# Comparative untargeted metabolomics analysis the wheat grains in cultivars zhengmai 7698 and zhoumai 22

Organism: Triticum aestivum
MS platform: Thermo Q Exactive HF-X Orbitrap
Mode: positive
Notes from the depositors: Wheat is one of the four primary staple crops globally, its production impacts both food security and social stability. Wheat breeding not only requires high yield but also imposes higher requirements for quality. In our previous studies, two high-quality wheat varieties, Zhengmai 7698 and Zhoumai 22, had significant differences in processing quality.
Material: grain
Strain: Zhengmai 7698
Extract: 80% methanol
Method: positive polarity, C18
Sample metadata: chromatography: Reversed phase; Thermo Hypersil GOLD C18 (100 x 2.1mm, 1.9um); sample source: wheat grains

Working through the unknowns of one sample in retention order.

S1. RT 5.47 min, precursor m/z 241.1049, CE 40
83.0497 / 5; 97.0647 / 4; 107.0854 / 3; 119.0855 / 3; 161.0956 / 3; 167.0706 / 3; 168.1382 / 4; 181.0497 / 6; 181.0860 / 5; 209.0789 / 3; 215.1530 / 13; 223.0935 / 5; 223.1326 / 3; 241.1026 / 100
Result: Small ions: 83.0497 C5H7O+. Formula: undetermined. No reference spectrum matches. The spectrum may be mixed.

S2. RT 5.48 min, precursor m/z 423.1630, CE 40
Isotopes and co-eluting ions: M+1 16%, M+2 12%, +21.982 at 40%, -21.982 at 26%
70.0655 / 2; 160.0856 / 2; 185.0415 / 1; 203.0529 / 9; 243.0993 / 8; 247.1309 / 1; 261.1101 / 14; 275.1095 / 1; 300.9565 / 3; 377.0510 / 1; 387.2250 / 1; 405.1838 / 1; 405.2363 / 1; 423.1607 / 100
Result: Mass differences fit C6H10O5 to 261.1101, C6H12O6 to 243.0993. Small ions: 70.0655 C4H8N+. Formula: undetermined. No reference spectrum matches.

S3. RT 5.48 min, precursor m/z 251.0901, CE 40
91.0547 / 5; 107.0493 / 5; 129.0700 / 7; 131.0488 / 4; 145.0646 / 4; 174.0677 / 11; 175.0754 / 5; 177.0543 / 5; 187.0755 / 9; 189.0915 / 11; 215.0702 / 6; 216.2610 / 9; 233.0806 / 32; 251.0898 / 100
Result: Likely formula C13H14O5 ([M+H]+, ion C13H15O5+). The spectrum may be mixed.
Candidates for C13H14O5 [M+H]+, with the chance of each: 0.35 Citrinin, CC1=C2C(=COC(C)C2C)C(=O)C(C(=O)O)=C1O | 0.65 none of these
Peak assignments: 251.0898 C13H15O5+ precursor | 233.0806 C13H13O4+ (loss of H2O) | 215.0702 C13H11O3+ (loss of 2 H2O) | 189.0915 C12H13O2+ (loss of CH2O3) | 187.0755 C12H11O2+ (loss of CH2O2 + H2O) | 177.0543 C10H9O3+ (loss of C3H6O2) | 175.0754 C11H11O2+ (loss of C2H4O3) | 174.0677 C11H10O2+• | 145.0646 C10H9O+ | 131.0488 C9H7O+ | 129.0700 C10H9+ | 107.0493 C7H7O+ | 91.0547 C7H7+

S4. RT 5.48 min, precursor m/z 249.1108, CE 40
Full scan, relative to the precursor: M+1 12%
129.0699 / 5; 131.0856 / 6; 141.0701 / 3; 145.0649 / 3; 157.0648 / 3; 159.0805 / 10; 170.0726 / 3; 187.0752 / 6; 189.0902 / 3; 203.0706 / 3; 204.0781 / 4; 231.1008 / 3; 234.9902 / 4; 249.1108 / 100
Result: Mass differences fit H2O to 231.1008, C2H6O to 203.0706, C2H4O2 to 189.0902. Small ions: 141.0701 C11H9+, 131.0856 C10H11+, 129.0699 C10H9+. Formula: undetermined. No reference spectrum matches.

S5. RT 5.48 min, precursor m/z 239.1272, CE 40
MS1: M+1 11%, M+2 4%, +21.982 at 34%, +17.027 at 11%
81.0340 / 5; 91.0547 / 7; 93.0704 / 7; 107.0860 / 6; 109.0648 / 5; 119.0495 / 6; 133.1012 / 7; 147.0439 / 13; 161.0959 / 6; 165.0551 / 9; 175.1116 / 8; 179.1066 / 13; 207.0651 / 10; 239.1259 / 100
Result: Mass differences fit C2H4O2 to 179.1066, CH2O2 + H2O to 175.1116, C5H8O4 to 107.0860, C6H10O4 to 93.0704. Small ions: 133.1012 C10H13+, 107.0860 C8H11+, 93.0704 C7H9+, 91.0547 C7H7+, 81.0340 C5H5O+. Formula: undetermined. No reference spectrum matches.

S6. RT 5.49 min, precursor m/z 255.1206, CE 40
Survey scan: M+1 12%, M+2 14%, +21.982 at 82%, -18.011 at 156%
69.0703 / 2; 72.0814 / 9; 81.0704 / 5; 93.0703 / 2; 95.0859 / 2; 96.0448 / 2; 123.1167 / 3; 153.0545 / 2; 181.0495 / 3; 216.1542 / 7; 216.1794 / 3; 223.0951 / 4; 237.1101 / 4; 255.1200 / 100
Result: Mass differences fit H2O to 237.1101, CH4O to 223.0951. Small ions: 123.1167 C9H15+, 96.0448 C5H6NO+, 95.0859 C7H11+, 93.0703 C7H9+, 81.0704 C6H9+, 72.0814 C4H10N+, 69.0703 C5H9+. Formula: undetermined. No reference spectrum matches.

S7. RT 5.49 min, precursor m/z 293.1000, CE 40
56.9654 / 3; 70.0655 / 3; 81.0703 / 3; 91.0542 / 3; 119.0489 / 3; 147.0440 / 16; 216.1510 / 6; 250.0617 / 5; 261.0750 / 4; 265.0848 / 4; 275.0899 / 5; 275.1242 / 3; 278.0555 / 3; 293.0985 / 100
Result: Mass differences fit H2O to 275.0899. Small ions: 91.0542 C7H7+, 81.0703 C6H9+, 70.0655 C4H8N+. Formula: undetermined. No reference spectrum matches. The spectrum may be mixed.

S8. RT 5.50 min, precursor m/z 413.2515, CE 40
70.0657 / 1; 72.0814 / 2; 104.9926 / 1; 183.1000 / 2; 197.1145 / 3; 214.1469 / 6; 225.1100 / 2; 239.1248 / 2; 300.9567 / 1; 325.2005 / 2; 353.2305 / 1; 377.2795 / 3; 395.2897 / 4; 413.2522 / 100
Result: Small ions: 72.0814 C4H10N+, 70.0657 C4H8N+. Formula: undetermined. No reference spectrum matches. The spectrum may be mixed.

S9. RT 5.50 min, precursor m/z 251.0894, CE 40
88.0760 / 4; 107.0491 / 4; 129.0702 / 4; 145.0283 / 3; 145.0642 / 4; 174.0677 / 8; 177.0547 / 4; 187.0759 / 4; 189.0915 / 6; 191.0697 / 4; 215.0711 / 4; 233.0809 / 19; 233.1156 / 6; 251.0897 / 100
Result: Likely formula C13H14O5 ([M+H]+, ion C13H15O5+). The spectrum may be mixed.
Candidates for C13H14O5 [M+H]+, with the chance of each: 0.34 Citrinin, CC1=C2C(=COC(C)C2C)C(=O)C(C(=O)O)=C1O | 0.66 none of these
Peak assignments: 251.0897 C13H15O5+ precursor | 233.0809 C13H13O4+ (loss of H2O) | 215.0711 C13H11O3+ (loss of 2 H2O) | 189.0915 C12H13O2+ (loss of CH2O3) | 187.0759 C12H11O2+ (loss of CH2O2 + H2O) | 177.0547 C10H9O3+ (loss of C3H6O2) | 174.0677 C11H10O2+• | 145.0283 C9H5O2+ | 129.0702 C10H9+ | 107.0491 C7H7O+

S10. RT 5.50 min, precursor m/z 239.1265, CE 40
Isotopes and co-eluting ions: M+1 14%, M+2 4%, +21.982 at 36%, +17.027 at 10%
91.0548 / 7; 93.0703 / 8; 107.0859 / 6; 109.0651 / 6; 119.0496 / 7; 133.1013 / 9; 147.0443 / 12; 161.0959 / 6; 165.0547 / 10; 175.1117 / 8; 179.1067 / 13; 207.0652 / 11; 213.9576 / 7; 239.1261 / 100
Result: Mass differences fit C2H4O2 to 179.1067, CH2O2 + H2O to 175.1117. Small ions: 133.1013 C10H13+, 109.0651 C7H9O+, 107.0859 C8H11+, 93.0703 C7H9+, 91.0548 C7H7+. Formula: undetermined. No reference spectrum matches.

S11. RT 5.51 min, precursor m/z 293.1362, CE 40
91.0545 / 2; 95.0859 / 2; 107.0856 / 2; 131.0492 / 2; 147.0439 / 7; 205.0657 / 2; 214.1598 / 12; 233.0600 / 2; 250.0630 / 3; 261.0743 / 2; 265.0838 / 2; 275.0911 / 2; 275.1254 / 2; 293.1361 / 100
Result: Tentative composition C14H22NaO5+. This ion alone may not settle the call. The spectrum may be mixed.

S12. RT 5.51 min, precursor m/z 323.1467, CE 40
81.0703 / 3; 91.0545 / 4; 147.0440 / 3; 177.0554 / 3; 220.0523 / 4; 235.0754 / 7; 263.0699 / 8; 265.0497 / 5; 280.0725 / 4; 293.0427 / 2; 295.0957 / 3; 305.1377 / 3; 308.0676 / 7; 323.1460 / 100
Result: Tentative composition C15H24NaO6+. This ion alone may not settle the call. The spectrum may be mixed.

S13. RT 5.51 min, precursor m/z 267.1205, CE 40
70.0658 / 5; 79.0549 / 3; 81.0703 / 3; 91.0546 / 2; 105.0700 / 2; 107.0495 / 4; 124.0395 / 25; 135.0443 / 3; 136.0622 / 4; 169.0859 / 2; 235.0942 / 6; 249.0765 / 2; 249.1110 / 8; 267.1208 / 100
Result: Mass differences fit H2O to 249.1110. Small ions: 105.0700 C8H9+, 91.0546 C7H7+, 81.0703 C6H9+, 79.0549 C6H7+, 70.0658 C4H8N+. Formula: undetermined. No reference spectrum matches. The spectrum may be mixed.

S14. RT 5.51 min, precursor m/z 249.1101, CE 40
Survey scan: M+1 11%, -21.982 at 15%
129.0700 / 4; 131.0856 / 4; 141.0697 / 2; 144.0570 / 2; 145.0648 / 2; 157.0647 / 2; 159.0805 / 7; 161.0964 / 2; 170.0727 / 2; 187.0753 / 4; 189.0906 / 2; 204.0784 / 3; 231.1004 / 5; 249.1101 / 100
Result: Mass differences fit H2O to 231.1004, C2H4O2 to 189.0906. Small ions: 141.0697 C11H9+. Formula: undetermined. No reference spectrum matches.

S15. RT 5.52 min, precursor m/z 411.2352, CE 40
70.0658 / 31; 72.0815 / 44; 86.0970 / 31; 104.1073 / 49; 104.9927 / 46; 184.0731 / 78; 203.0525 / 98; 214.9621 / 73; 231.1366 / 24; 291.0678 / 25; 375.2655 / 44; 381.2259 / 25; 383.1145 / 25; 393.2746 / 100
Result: Small ions: 104.1073 C5H14NO+, 86.0970 C5H12N+, 72.0815 C4H10N+, 70.0658 C4H8N+. Formula: undetermined. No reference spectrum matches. The spectrum may be mixed.

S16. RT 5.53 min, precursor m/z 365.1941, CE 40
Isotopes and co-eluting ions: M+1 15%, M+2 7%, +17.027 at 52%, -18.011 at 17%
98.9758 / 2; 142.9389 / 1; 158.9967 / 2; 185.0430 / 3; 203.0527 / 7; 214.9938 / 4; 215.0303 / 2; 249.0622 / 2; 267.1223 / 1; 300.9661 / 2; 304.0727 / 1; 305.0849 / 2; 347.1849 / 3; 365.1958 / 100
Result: Mass differences fit H2O to 347.1849. Formula: undetermined. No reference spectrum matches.

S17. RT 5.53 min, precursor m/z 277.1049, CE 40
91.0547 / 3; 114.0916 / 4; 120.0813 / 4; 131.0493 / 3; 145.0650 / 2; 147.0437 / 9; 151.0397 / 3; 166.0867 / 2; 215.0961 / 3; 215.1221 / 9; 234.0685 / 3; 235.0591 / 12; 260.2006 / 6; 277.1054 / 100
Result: Mass differences fit C3H6 to 235.0591. Small ions: 120.0813 C8H10N+, 114.0916 C6H12NO+, 91.0547 C7H7+. Formula: undetermined. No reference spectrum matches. The spectrum may be mixed.

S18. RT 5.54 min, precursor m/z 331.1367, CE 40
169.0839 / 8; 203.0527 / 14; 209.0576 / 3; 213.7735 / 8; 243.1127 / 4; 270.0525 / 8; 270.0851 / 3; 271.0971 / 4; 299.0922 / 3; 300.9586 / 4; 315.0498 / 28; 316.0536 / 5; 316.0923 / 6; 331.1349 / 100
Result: Formula: undetermined. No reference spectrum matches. The spectrum may be mixed.

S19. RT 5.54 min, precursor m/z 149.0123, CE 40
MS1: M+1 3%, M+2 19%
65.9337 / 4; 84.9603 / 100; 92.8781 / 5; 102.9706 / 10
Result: Tentative composition C3H11KO2P+.

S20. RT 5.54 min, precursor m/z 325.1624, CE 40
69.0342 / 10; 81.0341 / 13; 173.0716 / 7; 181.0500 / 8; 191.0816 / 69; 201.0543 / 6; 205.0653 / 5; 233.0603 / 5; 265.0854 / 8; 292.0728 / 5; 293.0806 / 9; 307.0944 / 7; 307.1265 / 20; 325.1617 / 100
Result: Tentative composition C15H26NaO6+. The spectrum may be mixed.

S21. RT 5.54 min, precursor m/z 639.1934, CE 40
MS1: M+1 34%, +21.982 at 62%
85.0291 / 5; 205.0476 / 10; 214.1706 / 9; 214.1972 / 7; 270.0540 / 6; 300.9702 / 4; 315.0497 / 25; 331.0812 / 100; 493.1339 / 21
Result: [M+H]+ of C29H34O16; a weak lead is Tricin 7-rutinoside, COc1cc(-c2cc(=O)c3c(O)cc(OC4OC(COC5OC(C)C(O)C(O)C5O)C(O)C(O)C4O)cc3o2)cc(OC)c1O or something close to it. Likely class: Flavonoids.
Candidates for C29H34O16 [M+H]+, with the chance of each: 0.34 Tricin 7-rutinoside, COc1cc(-c2cc(=O)c3c(O)cc(OC4OC(COC5OC(C)C(O)C(O)C5O)C(O)C(O)C4O)cc3o2)cc(OC)c1O | 0.66 none of these
Peak assignments: 493.1339 C23H25O12+ | 331.0812 C17H15O7+ | 315.0497 C16H11O7+ | 85.0291 C4H5O2+

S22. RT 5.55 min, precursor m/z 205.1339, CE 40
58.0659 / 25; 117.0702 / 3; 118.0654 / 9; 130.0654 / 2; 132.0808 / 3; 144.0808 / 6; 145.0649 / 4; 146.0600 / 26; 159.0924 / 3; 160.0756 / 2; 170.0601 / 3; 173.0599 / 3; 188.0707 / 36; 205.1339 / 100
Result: Likely formula C12H16N2O ([M+H]+, ion C12H17N2O+). The spectrum may be mixed.
Candidates for C12H16N2O [M+H]+, with the chance of each: 0.16 N-Methylcytisine, CN1CC2CC(C1)c1cccc(=O)n1C2 | 0.84 none of these
Peak assignments: 205.1339 C12H17N2O+ precursor | 160.0756 C10H10NO+ (loss of C2H7N) | 159.0924 C10H11N2+ (loss of C2H6O) | 146.0600 C9H8NO+ (loss of C3H9N) | 145.0649 C10H9O+ (loss of C2H8N2) | 144.0808 C10H10N+ (loss of C2H7NO) | 132.0808 C9H10N+ (loss of C3H7NO) | 130.0654 C9H8N+ (loss of C3H9NO) | 118.0654 C8H8N+ (loss of C4H9NO) | 117.0702 C9H9+ (loss of C3H8N2O) | 58.0659 C3H8N+

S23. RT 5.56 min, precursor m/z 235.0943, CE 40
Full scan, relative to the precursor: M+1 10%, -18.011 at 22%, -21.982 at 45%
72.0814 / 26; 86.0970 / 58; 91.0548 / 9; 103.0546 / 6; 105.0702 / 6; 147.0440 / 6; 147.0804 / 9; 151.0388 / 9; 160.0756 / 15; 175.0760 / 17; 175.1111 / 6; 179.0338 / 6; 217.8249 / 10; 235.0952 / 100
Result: Small ions: 105.0702 C8H9+, 91.0548 C7H7+, 86.0970 C5H12N+, 72.0814 C4H10N+. Formula: undetermined. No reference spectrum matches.

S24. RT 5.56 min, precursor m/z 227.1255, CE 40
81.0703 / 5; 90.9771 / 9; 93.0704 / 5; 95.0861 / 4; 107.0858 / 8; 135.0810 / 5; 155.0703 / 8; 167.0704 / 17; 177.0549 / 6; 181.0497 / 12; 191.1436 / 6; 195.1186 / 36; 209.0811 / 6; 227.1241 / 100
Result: Formula: undetermined. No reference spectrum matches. The spectrum may be mixed.

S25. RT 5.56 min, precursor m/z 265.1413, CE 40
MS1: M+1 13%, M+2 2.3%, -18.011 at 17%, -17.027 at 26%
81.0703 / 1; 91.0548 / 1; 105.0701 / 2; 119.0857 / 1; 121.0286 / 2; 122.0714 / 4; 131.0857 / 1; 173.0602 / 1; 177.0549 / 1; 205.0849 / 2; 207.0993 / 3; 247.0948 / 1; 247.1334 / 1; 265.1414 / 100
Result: Tentative composition C13H22NaO4+. This spectrum alone may not be enough to confirm it.
Peak assignments: 265.1414 C13H22NaO4+ precursor | 207.0993 C10H16NaO3+ (loss of C3H6O) | 205.0849 C10H14NaO3+ (loss of C3H8O) | 131.0857 C10H11+ | 121.0286 C7H5O2+ | 119.0857 C9H11+ | 105.0701 C8H9+ | 91.0548 C7H7+ | 81.0703 C6H9+

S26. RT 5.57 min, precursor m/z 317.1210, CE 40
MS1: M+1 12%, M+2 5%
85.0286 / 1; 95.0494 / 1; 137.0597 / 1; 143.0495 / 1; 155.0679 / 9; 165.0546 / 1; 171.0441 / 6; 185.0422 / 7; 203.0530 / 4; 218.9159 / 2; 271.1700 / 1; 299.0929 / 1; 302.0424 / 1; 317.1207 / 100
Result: Likely formula C12H22O8 ([M+Na]+, ion C12H22NaO8+). A better scan would help confirm this.
Peak assignments: 317.1207 C12H22NaO8+ precursor | 203.0530 C6H12NaO6+ | 185.0422 C6H10NaO5+ | 171.0441 C11H7O2+ | 165.0546 C9H9O3+ | 155.0679 C6H12NaO3+ | 143.0495 C10H7O+ | 137.0597 C8H9O2+ | 95.0494 C6H7O+ | 85.0286 C4H5O2+

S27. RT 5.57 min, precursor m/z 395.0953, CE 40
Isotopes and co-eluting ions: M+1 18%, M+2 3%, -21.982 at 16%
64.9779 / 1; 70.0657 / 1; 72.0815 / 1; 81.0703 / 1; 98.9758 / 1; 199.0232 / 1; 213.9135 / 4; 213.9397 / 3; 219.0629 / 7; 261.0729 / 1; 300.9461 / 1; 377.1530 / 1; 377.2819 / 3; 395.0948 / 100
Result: Mass differences fit C6H8O6 to 219.0629. Small ions: 81.0703 C6H9+, 72.0815 C4H10N+, 70.0657 C4H8N+. Formula: undetermined. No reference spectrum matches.

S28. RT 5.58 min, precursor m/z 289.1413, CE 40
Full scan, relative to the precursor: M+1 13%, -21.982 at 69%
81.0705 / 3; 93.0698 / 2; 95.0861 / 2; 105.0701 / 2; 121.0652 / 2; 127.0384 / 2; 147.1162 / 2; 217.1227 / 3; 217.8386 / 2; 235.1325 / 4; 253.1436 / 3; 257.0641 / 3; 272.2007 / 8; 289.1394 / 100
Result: Small ions: 121.0652 C8H9O+, 105.0701 C8H9+, 95.0861 C7H11+, 93.0698 C7H9+, 81.0705 C6H9+. Formula: undetermined. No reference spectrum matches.

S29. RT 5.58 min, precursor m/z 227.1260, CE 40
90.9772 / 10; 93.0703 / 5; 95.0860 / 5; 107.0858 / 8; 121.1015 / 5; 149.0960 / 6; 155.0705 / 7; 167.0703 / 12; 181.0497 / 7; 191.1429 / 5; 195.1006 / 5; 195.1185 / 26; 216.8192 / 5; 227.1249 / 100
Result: Tentative composition C10H20NaO4+. This spectrum alone may not be enough to confirm it. The spectrum may be mixed.
